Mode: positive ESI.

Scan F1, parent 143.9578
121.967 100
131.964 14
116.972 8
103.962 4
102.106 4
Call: Likely inorganic or metal-containing ion. This scan alone may not settle the call. Confidence 0.78. RT 623 s.

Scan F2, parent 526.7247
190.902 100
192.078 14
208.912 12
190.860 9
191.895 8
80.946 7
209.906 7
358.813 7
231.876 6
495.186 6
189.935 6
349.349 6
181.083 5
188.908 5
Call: Likely inorganic or metal-containing ion. Confidence 0.65. RT 558 s.

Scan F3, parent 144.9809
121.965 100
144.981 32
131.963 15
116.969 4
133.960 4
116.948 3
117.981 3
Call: Likely inorganic or metal-containing ion. Confidence 0.80. RT 597 s.

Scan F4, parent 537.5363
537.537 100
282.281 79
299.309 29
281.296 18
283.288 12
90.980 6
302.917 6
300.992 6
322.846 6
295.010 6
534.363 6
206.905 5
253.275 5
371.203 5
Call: Best ion formula, uncertain: C34H69N2O2+. RT 618 s.

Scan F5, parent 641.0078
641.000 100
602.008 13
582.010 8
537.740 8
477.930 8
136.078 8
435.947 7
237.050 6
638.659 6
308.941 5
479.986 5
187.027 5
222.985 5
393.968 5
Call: Likely inorganic or metal-containing ion. Confidence 0.65. RT 174 s.

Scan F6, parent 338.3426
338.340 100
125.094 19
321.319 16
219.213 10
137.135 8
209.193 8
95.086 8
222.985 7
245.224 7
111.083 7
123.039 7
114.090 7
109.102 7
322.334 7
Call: Ion formula C22H44NO+; adduct and structure open. This scan alone may not settle the call. RT 494 s.

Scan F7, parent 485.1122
485.111 100 C23H21F3N2NaO3S+ (precursor)
143.937 8
114.091 8 C6H12NO+
301.069 6
147.116 6 C11H15+
251.079 6
225.837 6
249.941 6
299.065 6
409.056 6 C20H14F2NNaO3S+•
96.990 5
226.044 5
298.951 4
Call: Best ion formula, uncertain: C23H21F3N2NaO3S+. Another ion of the same compound would help confirm this. Confidence 0.74. RT 408 s.

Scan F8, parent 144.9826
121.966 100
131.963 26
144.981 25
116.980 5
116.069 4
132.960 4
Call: Best ion formula, uncertain: C5H2N2NaS+. This scan alone may not settle the call. Some main peaks are unassigned, so the spectrum may be mixed. RT 580 s.

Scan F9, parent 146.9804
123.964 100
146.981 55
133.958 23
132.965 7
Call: Likely inorganic or metal-containing ion. Confidence 0.80. RT 628 s.

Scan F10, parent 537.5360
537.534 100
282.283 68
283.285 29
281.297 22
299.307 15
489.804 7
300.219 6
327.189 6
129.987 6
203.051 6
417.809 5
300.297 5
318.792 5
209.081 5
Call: Ion formula C34H69N2O2+; adduct and structure open. This scan alone may not settle the call. RT 620 s.

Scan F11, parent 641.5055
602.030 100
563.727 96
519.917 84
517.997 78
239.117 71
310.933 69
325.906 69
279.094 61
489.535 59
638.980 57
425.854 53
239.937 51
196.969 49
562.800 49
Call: Likely inorganic or metal-containing ion. Confidence 0.65. RT 205 s.

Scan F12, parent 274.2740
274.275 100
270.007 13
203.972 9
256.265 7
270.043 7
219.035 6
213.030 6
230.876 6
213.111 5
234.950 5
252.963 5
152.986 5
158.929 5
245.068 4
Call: Best ion formula, uncertain: C16H36NO2+. RT 273 s.

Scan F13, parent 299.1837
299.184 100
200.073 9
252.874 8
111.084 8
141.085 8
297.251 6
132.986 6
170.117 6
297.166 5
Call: Best ion formula, uncertain: C16H27O5+. This scan alone may not settle the call. RT 553 s.

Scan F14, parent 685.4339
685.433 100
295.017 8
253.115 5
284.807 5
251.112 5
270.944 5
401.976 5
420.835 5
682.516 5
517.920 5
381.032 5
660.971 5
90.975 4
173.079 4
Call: Best ion formula, uncertain: C42H63NaO4P+. Another ion of the same compound would help confirm this. RT 598 s.

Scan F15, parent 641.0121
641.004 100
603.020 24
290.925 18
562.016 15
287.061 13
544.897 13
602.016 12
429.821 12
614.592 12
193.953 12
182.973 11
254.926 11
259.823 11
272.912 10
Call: Likely inorganic or metal-containing ion. Confidence 0.65. RT 192 s.

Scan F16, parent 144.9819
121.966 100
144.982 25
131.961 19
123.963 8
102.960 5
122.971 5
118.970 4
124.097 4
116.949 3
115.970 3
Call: Likely inorganic or metal-containing ion. Confidence 0.80. RT 620 s.

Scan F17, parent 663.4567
663.454 100 C42H64O4P+ (precursor)
495.263 46 C30H40O4P+
607.390 37 C38H56O4P+ (loss of C4H8)
551.322 26
439.202 21 C26H32O4P+
496.264 17
327.076 16 C18H16O4P+
608.393 16
383.138 12
609.404 10 C38H58O4P+ (loss of C4H6)
552.329 10
551.370 6
440.204 6
553.338 5
Call: Likely Tris(2,4-di-tert-butylphenyl)phosphate, CC(C)(C)c1ccc(OP(=O)(Oc2ccc(C(C)(C)C)cc2C(C)(C)C)Oc2ccc(C(C)(C)C)cc2C(C)(C)C)c(C(C)(C)C)c1 (C42H63O4P, [M+H]+). Likely class: Organic phosphoric acids and derivatives. Confidence 0.80. RT 602 s.
Ranked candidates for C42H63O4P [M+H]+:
  Tris(2,4-di-tert-butylphenyl)phosphate, CC(C)(C)c1ccc(OP(=O)(Oc2ccc(C(C)(C)C)cc2C(C)(C)C)Oc2ccc(C(C)(C)C)cc2C(C)(C)C)c(C(C)(C)C)c1, p=80%
  other, p=20%

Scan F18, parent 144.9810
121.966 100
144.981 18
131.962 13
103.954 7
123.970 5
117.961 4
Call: Likely inorganic or metal-containing ion. Confidence 0.80. RT 593 s.

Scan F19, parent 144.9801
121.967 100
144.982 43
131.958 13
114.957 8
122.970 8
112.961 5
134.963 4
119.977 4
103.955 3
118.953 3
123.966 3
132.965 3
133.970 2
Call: Likely inorganic or metal-containing ion. Confidence 0.80. RT 592 s.

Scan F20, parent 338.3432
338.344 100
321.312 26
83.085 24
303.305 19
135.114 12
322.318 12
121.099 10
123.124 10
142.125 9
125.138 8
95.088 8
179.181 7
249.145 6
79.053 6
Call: Precursor loses H2O + NH3 to 303.305. Formula: undetermined. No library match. RT 493 s.

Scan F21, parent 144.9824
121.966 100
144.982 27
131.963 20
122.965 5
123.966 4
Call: Likely inorganic or metal-containing ion. Confidence 0.80. RT 622 s.

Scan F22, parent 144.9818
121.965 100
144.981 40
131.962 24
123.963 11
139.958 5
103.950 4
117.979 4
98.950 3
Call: Likely inorganic or metal-containing ion. Confidence 0.80. RT 612 s.

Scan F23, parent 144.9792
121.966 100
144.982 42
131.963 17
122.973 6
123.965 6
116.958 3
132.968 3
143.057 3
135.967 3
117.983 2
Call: Likely inorganic or metal-containing ion. Confidence 0.80. RT 596 s.

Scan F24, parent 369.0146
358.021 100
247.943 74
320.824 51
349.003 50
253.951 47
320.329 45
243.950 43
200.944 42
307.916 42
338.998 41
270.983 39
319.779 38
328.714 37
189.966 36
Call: Likely inorganic or metal-containing ion. Confidence 0.65. RT 259 s.

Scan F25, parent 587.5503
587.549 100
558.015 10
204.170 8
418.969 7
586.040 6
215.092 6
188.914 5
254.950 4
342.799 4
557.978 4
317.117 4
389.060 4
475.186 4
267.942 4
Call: Best ion formula, uncertain: C36H72N2NaO2+. Another ion of the same compound would help confirm this. RT 530 s.

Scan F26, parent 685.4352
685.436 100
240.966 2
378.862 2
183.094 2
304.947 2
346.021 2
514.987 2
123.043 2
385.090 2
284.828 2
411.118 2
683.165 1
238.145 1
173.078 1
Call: Best ion formula, uncertain: C42H63NaO4P+. Another ion of the same compound would help confirm this. RT 599 s.

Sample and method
Sample: blank injection
